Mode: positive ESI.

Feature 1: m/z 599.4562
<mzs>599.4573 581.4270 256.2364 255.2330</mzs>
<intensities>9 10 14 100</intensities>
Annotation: Ion formula probably C40H59N2O2+. This spectrum alone may not be enough to confirm it. tR 416 s.
Structure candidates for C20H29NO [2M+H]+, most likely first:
- 2-Undecyl-4(1H)-quinolinone, CCCCCCCCCCCc1cc(=O)c2ccccc2[nH]1: 0.30
- none of these: 0.70
Annotated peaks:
- 255.2330 C16H31O2+
- 599.4573 C40H59N2O2+ precursor

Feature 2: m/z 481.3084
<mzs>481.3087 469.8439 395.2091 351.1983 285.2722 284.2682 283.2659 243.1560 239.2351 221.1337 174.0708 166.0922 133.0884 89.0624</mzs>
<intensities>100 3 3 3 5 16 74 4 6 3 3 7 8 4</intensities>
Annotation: Ion formula probably C29H46KO3+. Another ion of the same compound would help confirm this. tR 444 s.

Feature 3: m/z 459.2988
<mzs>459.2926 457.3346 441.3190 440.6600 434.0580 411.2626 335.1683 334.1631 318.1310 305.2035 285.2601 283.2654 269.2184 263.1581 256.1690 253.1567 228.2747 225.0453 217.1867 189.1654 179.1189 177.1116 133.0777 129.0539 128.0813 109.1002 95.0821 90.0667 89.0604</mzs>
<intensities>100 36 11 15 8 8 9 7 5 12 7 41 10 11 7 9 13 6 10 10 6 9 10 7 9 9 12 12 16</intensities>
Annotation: Neutral losses: C6H8O6 to 283.2654. Small ions: 109.1002 C8H13+, 89.0604 C4H9O2+. Often a marker: 89.0604 (polyethylene glycol unit); isomers are possible. No confident formula. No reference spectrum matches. tR 445 s.

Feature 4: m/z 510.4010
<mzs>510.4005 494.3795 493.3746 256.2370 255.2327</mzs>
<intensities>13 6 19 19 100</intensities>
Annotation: Tentatively CCCCCCCCCCCCCC(=O)OCCOCCOCCOCCOCCOCCO or a related isomer (C26H52O8, [M+NH4]+). Class: Fatty Acyls. tR 417 s.
Structure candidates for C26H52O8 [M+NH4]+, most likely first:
- CCCCCCCCCCCCCC(=O)OCCOCCOCCOCCOCCOCCO: 0.60
- none of these: 0.40
Annotated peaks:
- 255.2327 C16H31O2+
- 493.3746 C26H53O8+
- 510.4005 C26H56NO8+ precursor

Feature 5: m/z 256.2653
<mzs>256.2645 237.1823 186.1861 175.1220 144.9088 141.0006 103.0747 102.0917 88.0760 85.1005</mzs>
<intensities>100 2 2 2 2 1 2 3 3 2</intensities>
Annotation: Likely formula C16H33NO ([M+H]+, ion C16H34NO+). This scan alone may not settle the call. tR 421 s.
Structure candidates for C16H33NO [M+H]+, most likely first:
- N,N-dimethyltetradecanamide, CCCCCCCCCCCCCC(=O)N(C)C: 0.12
- none of these: 0.88
Annotated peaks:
- 85.1005 C6H13+
- 88.0760 C4H10NO+
- 102.0917 C5H12NO+
- 186.1861 C11H24NO+
- 256.2645 C16H34NO+ precursor

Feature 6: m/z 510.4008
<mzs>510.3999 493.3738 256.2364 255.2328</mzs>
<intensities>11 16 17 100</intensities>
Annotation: Tentatively CCCCCCCCCCCCCC(=O)OCCOCCOCCOCCOCCOCCO or a related isomer (C26H52O8, [M+NH4]+). tR 418 s.
Structure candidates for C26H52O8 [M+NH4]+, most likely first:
- CCCCCCCCCCCCCC(=O)OCCOCCOCCOCCOCCOCCO: 0.60
- none of these: 0.40
Annotated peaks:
- 255.2328 C16H31O2+
- 493.3738 C26H53O8+
- 510.3999 C26H56NO8+ precursor

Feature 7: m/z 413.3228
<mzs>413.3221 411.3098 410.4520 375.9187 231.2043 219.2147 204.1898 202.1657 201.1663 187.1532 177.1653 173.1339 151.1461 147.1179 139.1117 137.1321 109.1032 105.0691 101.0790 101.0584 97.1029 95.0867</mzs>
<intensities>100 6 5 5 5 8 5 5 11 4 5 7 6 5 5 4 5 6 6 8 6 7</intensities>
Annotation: The ion is C22H46NaO5+. Another ion of the same compound would help confirm this. tR 440 s.

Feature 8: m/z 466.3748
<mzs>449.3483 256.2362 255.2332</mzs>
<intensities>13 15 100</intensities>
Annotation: Ion formula probably C24H52NO7+. This scan alone may not settle the call. tR 419 s.

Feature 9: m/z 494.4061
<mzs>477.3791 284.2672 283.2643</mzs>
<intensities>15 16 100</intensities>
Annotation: The ion is C26H56NO7+. Some main peaks are unassigned, so the spectrum may be mixed. tR 455 s.

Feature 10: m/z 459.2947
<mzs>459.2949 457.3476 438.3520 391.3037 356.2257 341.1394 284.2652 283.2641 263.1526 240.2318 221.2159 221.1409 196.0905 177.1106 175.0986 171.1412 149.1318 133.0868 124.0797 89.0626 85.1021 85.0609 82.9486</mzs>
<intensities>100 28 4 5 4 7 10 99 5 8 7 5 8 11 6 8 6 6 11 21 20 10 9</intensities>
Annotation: Ion formula probably C24H43O8+. This scan alone may not settle the call. tR 443 s.
Annotated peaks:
- 149.1318 C11H17+
- 177.1106 C8H17O4+
- 283.2641 C18H35O2+
- 459.2949 C24H43O8+ precursor

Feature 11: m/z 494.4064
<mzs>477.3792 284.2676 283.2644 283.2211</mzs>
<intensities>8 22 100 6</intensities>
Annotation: The ion is C26H56NO7+. Some main peaks are unassigned, so the spectrum may be mixed. tR 453 s.

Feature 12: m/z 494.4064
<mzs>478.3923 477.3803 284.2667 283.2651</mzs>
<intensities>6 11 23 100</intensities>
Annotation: The ion is C26H56NO7+. Some main peaks are unassigned, so the spectrum may be mixed. tR 454 s.

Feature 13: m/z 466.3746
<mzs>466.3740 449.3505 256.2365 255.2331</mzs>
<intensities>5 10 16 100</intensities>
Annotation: Ion formula probably C24H52NO7+. This scan alone may not settle the call. tR 418 s.

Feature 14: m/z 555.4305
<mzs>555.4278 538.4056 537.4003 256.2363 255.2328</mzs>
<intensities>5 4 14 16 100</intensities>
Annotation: Candidate ion formulas, none certain: C30H59N4O3S+, score 0.10. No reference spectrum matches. tR 415 s.

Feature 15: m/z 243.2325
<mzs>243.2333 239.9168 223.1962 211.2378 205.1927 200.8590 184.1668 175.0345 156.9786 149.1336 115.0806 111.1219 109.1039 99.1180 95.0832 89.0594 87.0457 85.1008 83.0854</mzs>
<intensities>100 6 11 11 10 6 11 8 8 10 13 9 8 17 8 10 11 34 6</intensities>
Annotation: Likely formula C15H30O2 ([M+H]+, ion C15H31O2+). tR 430 s.

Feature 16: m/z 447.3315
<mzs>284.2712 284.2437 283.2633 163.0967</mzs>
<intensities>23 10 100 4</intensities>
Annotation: Ion formula probably C24H47O7+. This scan alone may not settle the call. tR 451 s.
Structure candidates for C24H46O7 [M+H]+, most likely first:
- 2-[2-[2-(2-hexadecanoyloxyethoxy)ethoxy]ethoxy]acetic acid, CCCCCCCCCCCCCCCC(=O)OCCOCCOCCOCC(=O)O: 0.15
- CCCCCCC(O)CCCCCCCCCCC(=O)OC(CO)C1OCC(O)C1O: 0.03
- CCCCCCCCCCCCCCCC(=O)OCCOCC(O)C1OCC(O)C1O: 0.03
- none of these: 0.79
Annotated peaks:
- 163.0967 C7H15O4+
- 283.2633 C18H35O2+

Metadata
Organism or sample type: Homo sapiens
Mass spectrometer: maXis
Study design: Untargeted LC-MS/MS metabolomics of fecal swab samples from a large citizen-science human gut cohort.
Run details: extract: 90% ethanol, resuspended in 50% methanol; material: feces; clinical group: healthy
Dataset: AmericanGut3K dataset
